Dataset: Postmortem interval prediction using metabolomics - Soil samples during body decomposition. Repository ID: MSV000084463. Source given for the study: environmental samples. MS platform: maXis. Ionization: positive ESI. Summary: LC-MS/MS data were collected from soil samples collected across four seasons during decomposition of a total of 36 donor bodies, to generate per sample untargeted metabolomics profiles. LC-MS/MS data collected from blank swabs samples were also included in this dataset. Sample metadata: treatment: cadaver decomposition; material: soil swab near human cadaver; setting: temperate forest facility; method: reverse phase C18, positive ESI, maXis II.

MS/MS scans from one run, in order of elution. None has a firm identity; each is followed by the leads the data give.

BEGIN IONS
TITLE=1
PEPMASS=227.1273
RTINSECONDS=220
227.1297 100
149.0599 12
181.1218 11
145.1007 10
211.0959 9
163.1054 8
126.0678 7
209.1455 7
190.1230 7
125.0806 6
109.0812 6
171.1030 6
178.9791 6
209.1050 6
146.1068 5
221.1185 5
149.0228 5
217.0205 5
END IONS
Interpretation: Best ion formula, uncertain: C12H19O4+.

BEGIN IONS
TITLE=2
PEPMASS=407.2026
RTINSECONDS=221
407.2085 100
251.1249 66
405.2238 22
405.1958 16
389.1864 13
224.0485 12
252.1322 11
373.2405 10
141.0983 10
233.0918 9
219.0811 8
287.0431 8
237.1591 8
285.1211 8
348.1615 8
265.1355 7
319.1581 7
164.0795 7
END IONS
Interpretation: Best ion formula, uncertain: C20H32NaO7+. This spectrum alone may not be enough to confirm it.

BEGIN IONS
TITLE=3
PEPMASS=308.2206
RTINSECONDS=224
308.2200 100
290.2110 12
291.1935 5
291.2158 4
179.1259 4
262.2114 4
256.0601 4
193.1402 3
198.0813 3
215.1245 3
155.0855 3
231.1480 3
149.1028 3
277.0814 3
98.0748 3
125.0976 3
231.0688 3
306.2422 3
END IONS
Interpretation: Best ion formula, uncertain: C18H30NO3+.

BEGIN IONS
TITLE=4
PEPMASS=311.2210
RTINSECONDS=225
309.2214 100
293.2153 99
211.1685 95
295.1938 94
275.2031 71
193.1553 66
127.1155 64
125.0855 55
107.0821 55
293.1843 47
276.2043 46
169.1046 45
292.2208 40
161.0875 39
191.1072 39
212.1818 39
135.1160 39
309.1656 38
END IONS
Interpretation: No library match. No formula scored well. Neutral losses: 2 H2O to 275.2031.

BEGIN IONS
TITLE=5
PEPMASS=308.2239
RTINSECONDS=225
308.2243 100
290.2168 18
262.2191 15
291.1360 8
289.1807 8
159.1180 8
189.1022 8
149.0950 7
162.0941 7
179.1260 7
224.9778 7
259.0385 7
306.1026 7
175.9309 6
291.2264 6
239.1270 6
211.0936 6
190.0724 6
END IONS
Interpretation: Best ion formula, uncertain: C18H30NO3+. A better scan would help confirm this.

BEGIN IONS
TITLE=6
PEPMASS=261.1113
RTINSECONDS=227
105.0344 100 C7H5O+
163.0764 99 C10H11O2+
79.0228 17
79.0560 15 C6H7+
96.0560 14
164.0771 13
141.0566 12
134.0023 9
163.0255 9
106.0442 9
181.0315 9
197.0484 8
81.0380 8
193.0329 8
140.9859 8
134.9910 8
77.0380 7 C6H5+
137.0098 6
END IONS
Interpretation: Best ion formula, uncertain: C15H17O4+. Estimated probability 0.54.

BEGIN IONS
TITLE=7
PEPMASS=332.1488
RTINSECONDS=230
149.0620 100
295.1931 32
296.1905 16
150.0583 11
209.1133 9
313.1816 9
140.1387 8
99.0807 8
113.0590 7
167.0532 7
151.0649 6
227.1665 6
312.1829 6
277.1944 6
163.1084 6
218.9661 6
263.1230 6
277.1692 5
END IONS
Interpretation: Best ion formula, uncertain: C18H22NO5+. A better scan would help confirm this. Some main peaks are unassigned, so the spectrum may be mixed.

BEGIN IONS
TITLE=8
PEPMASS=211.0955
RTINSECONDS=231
149.0598 100 C9H9O2+
105.0333 75 C7H5O+
175.1493 35
149.0367 34
135.1147 26
193.1588 26
99.0444 20 C5H7O2+
150.0628 15
133.0968 11
169.1101 11
125.1039 10
195.1719 9
106.0232 9
165.0810 9
106.0412 9
111.0726 9
178.0514 9
195.1399 9
END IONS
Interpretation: Likely formula C11H14O4 ([M+H]+, ion C11H15O4+). Estimated probability 0.81.
Chance of each structure for C11H14O4 [M+H]+: 2-(2-Hydroxyethoxy)ethyl benzoate, O=C(OCCOCCO)c1ccccc1, p=38% | 2-(methoxymethoxy)ethyl benzoate, COCOCCOC(=O)c1ccccc1, p=5% | other, p=57%

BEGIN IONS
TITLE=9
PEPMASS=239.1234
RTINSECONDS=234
163.0736 100
105.0348 23 C7H5O+
164.0792 13
117.0919 3
193.1591 3
163.0318 3
197.0179 3
221.1263 3
139.1067 2
148.8592 2
137.1353 2
148.1145 2
205.0307 2
175.1487 2
211.0158 2
220.1113 2
111.0461 2
163.0191 2
END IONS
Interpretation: Best ion formula, uncertain: C11H20NaO4+. Another ion of the same compound would help confirm this. Estimated probability 0.66.

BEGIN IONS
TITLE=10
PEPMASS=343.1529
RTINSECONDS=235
163.0748 100 C10H11O2+
164.0784 29
105.0337 24 C7H5O+ benzoyl
327.2217 6
191.1063 5 C12H15O2+
161.0763 4
108.9969 4
99.0463 4
133.0947 4
117.0446 4
165.1158 4
203.0769 4
165.0905 4
255.0444 4
255.0698 4
107.0768 3
167.0769 3
185.0112 3
END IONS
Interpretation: [M+H]+ of C20H22O5, probably Di(propylene glycol) dibenzoate, CC(COCC(C)OC(=O)c1ccccc1)OC(=O)c1ccccc1. A better scan would help confirm this. Estimated probability 0.73.
Chance of each structure for C20H22O5 [M+H]+: Di(propylene glycol) dibenzoate, CC(COCC(C)OC(=O)c1ccccc1)OC(=O)c1ccccc1, p=73% | 2-(2-benzoyloxypropoxy)propyl benzoate, CC(COC(=O)c1ccccc1)OCC(C)OC(=O)c1ccccc1, p=4% | other, p=23%

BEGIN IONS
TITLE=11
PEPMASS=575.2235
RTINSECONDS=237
337.1030 100
261.1076 38 C13H18NaO4+
338.1090 24
365.1364 19
262.1005 5
339.1039 3
335.1829 3
366.1483 3
365.0564 2
238.0822 1
336.1783 1
277.0748 1
281.0930 1
265.1378 1
293.0877 1
105.0737 1
325.1619 1
367.1313 1
END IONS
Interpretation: Best ion formula, uncertain: C31H36NaO9+. Estimated probability 0.60.

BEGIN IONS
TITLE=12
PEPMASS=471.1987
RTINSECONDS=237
261.1124 100
233.0812 54 C13H13O4+
262.1043 15
234.0867 10
469.2262 9
167.1067 7 C10H15O2+
371.1412 6
280.0788 5
227.0420 5
235.1308 5
469.2768 5
183.0850 5 C6H15O6+
468.2630 5
203.0163 5
242.1431 4
337.0925 4
212.1280 4
382.2069 4
END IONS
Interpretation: Likely formula C24H32O8 ([M+Na]+, ion C24H32NaO8+). A better scan would help confirm this. Estimated probability 0.77.

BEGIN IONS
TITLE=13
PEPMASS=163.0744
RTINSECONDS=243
163.0754 100 precursor
105.0345 22 C7H5O+
106.0363 2
104.9961 1
91.0509 1
105.0658 1
141.8462 1
103.0628 1
100.9927 1
160.8426 1
END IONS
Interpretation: Likely formula C10H10O2 ([M+H]+, ion C10H11O2+). A better scan would help confirm this. Estimated probability 0.78.
Chance of each structure for C10H10O2 [M+H]+: Benzoylacetone, CC(=O)CC(=O)c1ccccc1, p=30% | Allyl benzoate, C=CCOC(=O)c1ccccc1, p=17% | 1-(7-methoxycyclohepta-1,3,4,6-tetraen-1-yl)ethanone, COC1=CC=C=CC=C1C(C)=O, p=10% | other, p=43%

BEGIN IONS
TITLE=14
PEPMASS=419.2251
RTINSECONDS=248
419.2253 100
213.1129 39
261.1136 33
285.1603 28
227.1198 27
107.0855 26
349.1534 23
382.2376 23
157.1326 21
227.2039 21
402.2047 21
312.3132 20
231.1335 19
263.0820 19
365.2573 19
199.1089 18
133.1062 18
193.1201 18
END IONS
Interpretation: The ion is C20H35O9+. A better scan would help confirm this. Some main peaks are unassigned, so the spectrum may be mixed.

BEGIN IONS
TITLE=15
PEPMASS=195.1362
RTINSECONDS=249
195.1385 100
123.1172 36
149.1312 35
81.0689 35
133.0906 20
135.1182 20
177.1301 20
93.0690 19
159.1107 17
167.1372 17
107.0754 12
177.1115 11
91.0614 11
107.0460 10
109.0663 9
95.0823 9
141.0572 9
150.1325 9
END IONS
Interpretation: Best ion formula, uncertain: C12H19O2+.

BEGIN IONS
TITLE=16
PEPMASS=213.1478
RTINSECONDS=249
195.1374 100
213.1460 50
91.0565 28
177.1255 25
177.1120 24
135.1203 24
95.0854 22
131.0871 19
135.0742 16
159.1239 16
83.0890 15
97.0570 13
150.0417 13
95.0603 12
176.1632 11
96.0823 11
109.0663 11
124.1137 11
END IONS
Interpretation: Best ion formula, uncertain: C12H21O3+.

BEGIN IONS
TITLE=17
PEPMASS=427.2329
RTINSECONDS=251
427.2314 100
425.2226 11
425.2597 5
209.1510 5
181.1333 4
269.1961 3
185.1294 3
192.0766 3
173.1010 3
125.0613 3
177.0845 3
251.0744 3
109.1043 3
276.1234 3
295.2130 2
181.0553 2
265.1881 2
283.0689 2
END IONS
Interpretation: Best ion formula, uncertain: C20H36NaO8+. Another ion of the same compound would help confirm this.

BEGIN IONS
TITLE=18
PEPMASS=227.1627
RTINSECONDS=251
209.1512 100 C13H21O2+
227.1651 40 precursor
191.1442 15 C13H19O+
99.0474 12
149.0615 11
153.0905 8 C9H13O2+
179.0655 7
174.1463 7
137.1134 6
169.0902 6
123.0774 6
177.0087 6
119.0863 6 C9H11+
103.9386 5
135.1094 5
209.0939 5
113.0537 5
199.0770 5
END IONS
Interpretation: Best ion formula, uncertain: C13H23O3+. Estimated probability 0.57.

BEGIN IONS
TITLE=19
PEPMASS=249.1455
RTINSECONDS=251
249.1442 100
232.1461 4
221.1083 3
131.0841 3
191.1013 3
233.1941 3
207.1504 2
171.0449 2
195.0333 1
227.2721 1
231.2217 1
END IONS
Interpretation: The ion is C13H22NaO3+. Another ion of the same compound would help confirm this.

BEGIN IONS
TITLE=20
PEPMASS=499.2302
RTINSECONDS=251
261.1094 100
262.1115 17
259.0974 16 C15H15O4+
497.2053 13
497.1537 8
499.2269 5 precursor
233.0813 3
437.1841 3
337.1025 3
479.2393 3
275.0722 3
179.0853 3
277.1458 2
361.2777 2
334.1778 2
153.0881 2
245.1110 2
300.0958 2
END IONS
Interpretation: Best ion formula, uncertain: C26H36NaO8+. Estimated probability 0.88.

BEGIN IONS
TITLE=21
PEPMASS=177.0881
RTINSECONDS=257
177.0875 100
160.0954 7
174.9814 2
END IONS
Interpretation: The ion is C9H14NaO2+. Another ion of the same compound would help confirm this.

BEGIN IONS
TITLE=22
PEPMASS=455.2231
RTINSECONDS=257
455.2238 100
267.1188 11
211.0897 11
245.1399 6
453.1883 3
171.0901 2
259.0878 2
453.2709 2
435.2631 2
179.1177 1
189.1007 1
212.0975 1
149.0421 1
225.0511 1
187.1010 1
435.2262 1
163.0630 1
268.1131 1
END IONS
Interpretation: The ion is C21H36NaO9+. A better scan would help confirm this.

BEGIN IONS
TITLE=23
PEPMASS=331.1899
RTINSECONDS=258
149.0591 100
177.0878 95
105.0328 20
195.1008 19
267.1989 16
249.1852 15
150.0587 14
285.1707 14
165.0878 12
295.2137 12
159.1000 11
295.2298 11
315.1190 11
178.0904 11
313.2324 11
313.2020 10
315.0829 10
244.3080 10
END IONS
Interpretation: Best ion formula, uncertain: C20H27O4+. Some main peaks are unassigned, so the spectrum may be mixed.

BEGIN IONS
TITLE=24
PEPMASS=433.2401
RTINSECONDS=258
415.2328 100 C21H35O8+
227.1270 90 C12H19O4+
245.1355 55 C12H21O5+
416.2331 24
433.2417 18 precursor
397.2215 18 C21H33O7+
189.1148 16
228.1304 12
171.0962 10
246.1389 10
245.0872 8 C7H17O9+
397.1542 7
125.0970 7 C8H13O+
233.0841 7
431.2047 6
133.1038 5
398.2396 5
233.0661 5 C9H13O7+
END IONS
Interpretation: Best ion formula, uncertain: C21H37O9+.

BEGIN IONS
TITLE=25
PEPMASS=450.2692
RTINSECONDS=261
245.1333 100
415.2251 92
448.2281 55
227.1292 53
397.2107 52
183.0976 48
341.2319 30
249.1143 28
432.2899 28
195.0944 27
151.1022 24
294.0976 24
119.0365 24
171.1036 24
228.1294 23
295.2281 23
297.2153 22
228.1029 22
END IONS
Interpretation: The ion is C21H40NO9+. A better scan would help confirm this.
